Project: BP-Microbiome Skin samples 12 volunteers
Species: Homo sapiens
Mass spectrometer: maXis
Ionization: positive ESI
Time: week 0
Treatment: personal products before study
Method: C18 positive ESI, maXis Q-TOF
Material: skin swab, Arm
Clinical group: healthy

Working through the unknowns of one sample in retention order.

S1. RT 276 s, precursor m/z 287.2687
strong (>30%): 226.216 [C14H28NO+ (loss of C2H7NO)] 227.164 287.268 [C16H35N2O2+ (precursor)]
medium (5-30%): 152.106 [C9H14NO+] 169.094 173.089 201.945 224.161 226.037 226.106 227.117 227.216 228.165 228.224 235.199 269.209 270.242 [C16H32NO2+ (loss of NH3)] 271.222
-> Ion formula probably C16H35N2O2+. Estimated probability 0.77.

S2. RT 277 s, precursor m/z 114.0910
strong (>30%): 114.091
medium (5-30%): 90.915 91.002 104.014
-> Ion formula probably C6H12NO+.

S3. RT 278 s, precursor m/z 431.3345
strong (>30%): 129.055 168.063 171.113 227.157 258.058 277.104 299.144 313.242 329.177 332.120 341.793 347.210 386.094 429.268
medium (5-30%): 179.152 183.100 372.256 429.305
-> Ion formula probably C22H48NaO6+. Another ion of the same compound would help confirm this. Some main peaks are unassigned, so the spectrum may be mixed.

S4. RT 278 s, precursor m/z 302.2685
strong (>30%): 266.245 [C17H32NO+ (loss of 2 H2O)]
medium (5-30%): 95.083 109.105 112.077 153.123 163.154 183.174 [C12H23O+] 211.037 216.958 234.212 236.234 246.220 248.232 249.231 261.139 267.250 284.261 285.272
-> Ion formula probably C17H36NO3+. Estimated probability 0.86.

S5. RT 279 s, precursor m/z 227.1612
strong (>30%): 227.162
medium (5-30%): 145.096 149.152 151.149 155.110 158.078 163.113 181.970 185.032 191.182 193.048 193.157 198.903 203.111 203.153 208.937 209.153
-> Ion formula probably C11H24NaO3+. Another ion of the same compound would help confirm this.

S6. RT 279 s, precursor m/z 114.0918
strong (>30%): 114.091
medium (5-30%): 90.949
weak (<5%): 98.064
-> Ion formula probably C6H12NO+. This scan alone may not settle the call.

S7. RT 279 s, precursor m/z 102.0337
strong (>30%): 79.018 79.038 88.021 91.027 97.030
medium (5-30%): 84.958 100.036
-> Not annotated.

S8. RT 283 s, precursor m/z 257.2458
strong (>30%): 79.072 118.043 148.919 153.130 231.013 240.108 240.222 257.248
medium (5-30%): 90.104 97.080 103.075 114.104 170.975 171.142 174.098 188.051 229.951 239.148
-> Ion formula probably C16H33O2+. This scan alone may not settle the call. Some main peaks are unassigned, so the spectrum may be mixed.

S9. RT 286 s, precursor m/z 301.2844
strong (>30%): 240.232 [C15H30NO+ (loss of C2H7NO)] 301.283 [C17H37N2O2+ (precursor)]
medium (5-30%): 241.234
weak (<5%): 165.163 [C12H21+]
-> C17H37N2O2+; most likely C17H36N2O2 as [M+H]+. No structure assigned. This scan alone may not settle the call. Estimated probability 0.78.
Possible structures for C17H36N2O2 [M+H]+ (probability): lauramidopropyl dimethylamine oxide, CCCCCCCCCCCC(=O)NCCC[N+](C)(C)[O-], p=0.27; N-[3-(2-hydroxyethylamino)propyl]dodecanamide, CCCCCCCCCCCC(=O)NCCCNCCO, p=0.09; N-[3-(1-hydroxyethylamino)propyl]dodecanamide, CCCCCCCCCCCC(=O)NCCCNC(C)O, p=0.04; N-[3-(2-aminoethoxy)propyl]dodecanamide, CCCCCCCCCCCC(=O)NCCCOCCN, p=0.04; N-[2-(2-hydroxyethylamino)ethyl]tridecanamide, CCCCCCCCCCCCC(=O)NCCNCCO, p=0.04; other, p=0.52

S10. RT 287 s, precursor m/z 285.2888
strong (>30%): 240.232 [C15H30NO+ (loss of C2H7N)] 285.289 [C17H37N2O+ (precursor)]
medium (5-30%): 241.236
weak (<5%): 97.103 119.949 183.170 202.196 204.970 242.238 259.113 265.112 267.164 272.100
-> C17H37N2O+; most likely C17H36N2O as [M+H]+. No structure assigned. This scan alone may not settle the call. Estimated probability 0.89.
Possible structures for C17H36N2O [M+H]+ (probability): N-[2-(dimethylamino)ethyl]tridecanamide, CCCCCCCCCCCCC(=O)NCCN(C)C, p=0.11; N-[3-(Dimethylamino)propyl]dodecanamide, CCCCCCCCCCCC(=O)NCCCN(C)C, p=0.07; N-[3-(ethylamino)propyl]dodecanamide, CCCCCCCCCCCC(=O)NCCCNCC, p=0.06; N-[2-(ethylamino)ethyl]tridecanamide, CCCCCCCCCCCCC(=O)NCCNCC, p=0.03; other, p=0.73

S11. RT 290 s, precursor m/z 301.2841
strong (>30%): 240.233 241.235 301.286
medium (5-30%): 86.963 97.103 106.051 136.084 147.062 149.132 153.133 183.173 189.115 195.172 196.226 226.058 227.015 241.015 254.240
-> Ion formula probably C17H37N2O2+.

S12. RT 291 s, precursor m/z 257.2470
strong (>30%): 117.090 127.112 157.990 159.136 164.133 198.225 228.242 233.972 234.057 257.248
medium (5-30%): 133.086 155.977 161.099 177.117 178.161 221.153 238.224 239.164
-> Ion formula probably C16H33O2+. This scan alone may not settle the call. Some main peaks are unassigned, so the spectrum may be mixed.

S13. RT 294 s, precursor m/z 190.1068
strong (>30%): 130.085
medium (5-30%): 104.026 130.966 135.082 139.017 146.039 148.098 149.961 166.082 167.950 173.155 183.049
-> Ion formula probably C8H16NO4+. This scan alone may not settle the call.

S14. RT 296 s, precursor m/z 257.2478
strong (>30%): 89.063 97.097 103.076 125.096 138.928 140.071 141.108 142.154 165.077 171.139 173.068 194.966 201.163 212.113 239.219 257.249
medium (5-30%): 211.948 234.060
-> C16H33O2+; most likely C16H32O2 as [M+H]+. No structure assigned. Some main peaks are unassigned, so the spectrum may be mixed.

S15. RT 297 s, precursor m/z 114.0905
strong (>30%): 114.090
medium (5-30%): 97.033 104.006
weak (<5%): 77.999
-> Ion formula probably C6H12NO+. This scan alone may not settle the call.

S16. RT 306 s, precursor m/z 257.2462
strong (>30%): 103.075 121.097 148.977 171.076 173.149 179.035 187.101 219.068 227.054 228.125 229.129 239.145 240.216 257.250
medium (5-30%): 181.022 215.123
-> Ion formula probably C16H33O2+. This scan alone may not settle the call. Some main peaks are unassigned, so the spectrum may be mixed.

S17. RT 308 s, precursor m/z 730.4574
strong (>30%): 171.137 [C10H19O2+] 172.139 730.456 [C34H68NO15+ (precursor)]
medium (5-30%): 89.061 131.071 [C6H11O3+] 133.085 [C6H13O3+] 153.128 [C10H17O+] 173.087 177.111 [C8H17O4+] 206.928 277.200 [C14H29O5+] 411.240 455.252 [C20H39O11+] 611.352 625.356 675.333 713.421 714.424 [C33H64NO15+ (loss of CH4)]
-> C34H68NO15+; most likely C34H64O15 as [M+NH4]+. No structure assigned. This scan alone may not settle the call. Estimated probability 0.84.
Possible structures for C34H64O15 [M+NH4]+ (probability): CCCCCCCC(=O)OCCOCCOCCOCCOCCOCCOCCOCCOCCOCCOC(=O)CCCCC(=O)O, p=0.38; CCCCC(CC)C(=O)OCCOCCOCCOCCOCCOCCOCCOCCOCCOCCOC(=O)CCCCC(=O)O, p=0.06; other, p=0.56

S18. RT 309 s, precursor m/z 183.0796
strong (>30%): 105.034 [C7H5O+ benzoyl] 183.080 [C13H11O+ (precursor)]
medium (5-30%): 106.039 159.966 165.008
weak (<5%): 97.969 113.977 139.045 141.958 143.961 145.986 156.144 162.008 169.082
-> [M+H]+ of C13H10O, probably Benzophenone, O=C(c1ccccc1)c1ccccc1. Likely class: Benzene and substituted derivatives. This scan alone may not settle the call. Estimated probability 0.87.
Possible structures for C13H10O [M+H]+ (probability): Benzophenone, O=C(c1ccccc1)c1ccccc1, p=0.87; other, p=0.13

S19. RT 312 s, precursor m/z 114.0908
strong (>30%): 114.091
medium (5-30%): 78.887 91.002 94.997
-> Ion formula probably C6H12NO+.

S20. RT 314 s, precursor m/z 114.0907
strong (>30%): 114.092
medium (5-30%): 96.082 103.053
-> Composition C6H12NO+; not identified further. This scan alone may not settle the call.

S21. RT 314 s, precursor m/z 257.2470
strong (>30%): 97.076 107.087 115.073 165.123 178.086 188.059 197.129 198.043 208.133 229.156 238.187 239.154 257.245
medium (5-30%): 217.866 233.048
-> Ion formula probably C16H33O2+. This scan alone may not settle the call. Some main peaks are unassigned, so the spectrum may be mixed.

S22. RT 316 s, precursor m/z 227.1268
strong (>30%): 83.086 [C6H11+]
medium (5-30%): 82.070 84.088 99.080 [C6H11O+] 101.057 133.106 140.083 155.107 [C9H15O2+ (loss of C3H4O2)] 156.109 172.081 184.948 189.055 191.140 193.153 227.129 [C12H19O4+ (precursor)]
weak (<5%): 176.802
-> Ion formula probably C12H19O4+. Estimated probability 0.64.
Possible structures for C12H18O4 [M+H]+ (probability): 1,6-Bis(acryloyloxy)hexane, C=CC(=O)OCCCCCCOC(=O)C=C, p=0.27; other, p=0.73

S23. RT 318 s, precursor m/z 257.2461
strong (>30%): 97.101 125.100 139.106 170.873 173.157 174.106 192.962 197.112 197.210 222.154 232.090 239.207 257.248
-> Ion formula probably C16H33O2+. This scan alone may not settle the call. Some main peaks are unassigned, so the spectrum may be mixed.

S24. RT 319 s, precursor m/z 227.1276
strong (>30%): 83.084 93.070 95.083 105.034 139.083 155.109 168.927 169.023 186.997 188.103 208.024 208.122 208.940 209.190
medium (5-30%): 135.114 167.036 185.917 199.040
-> Small ions: 93.070 C7H9+, 83.084 C6H11+.

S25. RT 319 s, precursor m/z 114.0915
strong (>30%): 114.091 [C6H12NO+ (precursor)]
medium (5-30%): 77.085 96.082 [C6H10N+ (loss of H2O)]
-> C6H12NO+; most likely C6H11NO as [M+H]+. No structure assigned. This scan alone may not settle the call. Estimated probability 0.86.
